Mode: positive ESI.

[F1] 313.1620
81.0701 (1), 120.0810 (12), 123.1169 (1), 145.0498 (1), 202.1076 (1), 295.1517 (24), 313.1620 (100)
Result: Mass differences fit H2O to 295.1517. Low-mass fragments fit 120.0810 C8H10N+, 81.0701 C6H9+. Often a marker: 120.0810 (phenylalanine immonium); isomers are possible. Formula: undetermined. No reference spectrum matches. Retention time: 8.2 min.

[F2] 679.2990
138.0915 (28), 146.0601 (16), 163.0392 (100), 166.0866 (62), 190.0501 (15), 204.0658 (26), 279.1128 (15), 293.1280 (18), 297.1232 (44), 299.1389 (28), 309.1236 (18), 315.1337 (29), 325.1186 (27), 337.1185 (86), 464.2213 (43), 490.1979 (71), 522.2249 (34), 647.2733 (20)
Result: Tentatively Hv-NCC-1, COC(=O)C1C(=O)c2c([nH]c(Cc3[nH]c(C=O)c(C)c3CCO)c2C)C1c1[nH]c(CC2NC(=O)C(C(O)CO)=C2C)c(C)c1CCC(=O)O (C35H42N4O10, [M+H]+). Likely class: Tetrapyrroles and derivatives. Confidence 0.58. Retention time: 8.6 min.
Peaks:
- 647.2733 C34H39N4O9+
- 522.2249 C28H32N3O7+
- 490.1979 C27H28N3O6+
- 337.1185 C19H17N2O4+
- 325.1186 C18H17N2O4+
- 315.1337 C17H19N2O4+
- 309.1236 C18H17N2O3+
- 299.1389 C17H19N2O3+
- 297.1232 C17H17N2O3+
- 293.1280 C18H17N2O2+
- 279.1128 C17H15N2O2+
- 204.0658 C11H10NO3+
- 190.0501 C10H8NO3+
- 166.0866 C9H12NO2+
- 163.0392 C9H7O3+
- 146.0601 C9H8NO+
- 138.0915 C8H12NO+
Candidates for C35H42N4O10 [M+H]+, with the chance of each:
- Hv-NCC-1, COC(=O)C1C(=O)c2c([nH]c(Cc3[nH]c(C=O)c(C)c3CCO)c2C)C1c1[nH]c(CC2NC(=O)C(C(O)CO)=C2C)c(C)c1CCC(=O)O, p=58%
- none of these, p=42%

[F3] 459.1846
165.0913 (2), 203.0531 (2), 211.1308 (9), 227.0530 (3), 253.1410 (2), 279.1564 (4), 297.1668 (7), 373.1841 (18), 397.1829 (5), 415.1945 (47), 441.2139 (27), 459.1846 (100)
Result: Ion C19H32NaO11+, likely [M+Na]+ of C19H32O11; structure open. Confidence 0.82. Retention time: 8.8 min.
Peaks:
- 459.1846 C19H32NaO11+ (precursor)
- 415.1945 C18H32NaO9+
- 397.1829 C18H30NaO8+
- 373.1841 C16H30NaO8+
- 297.1668 C14H26NaO5+
- 279.1564 C14H24NaO4+
- 253.1410 C12H22NaO4+
- 227.0530 C8H12NaO6+
- 211.1308 C10H20NaO3+
- 165.0913 C10H13O2+

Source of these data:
Source: Solanum lycopersicum
Instrument: Q Exactive
Sample metadata: method: Scherzo column, positive ESI, Q Exactive; extract: methanol-water (1:1); material: Core
Data set: Tomato Endophyte Positive Mode
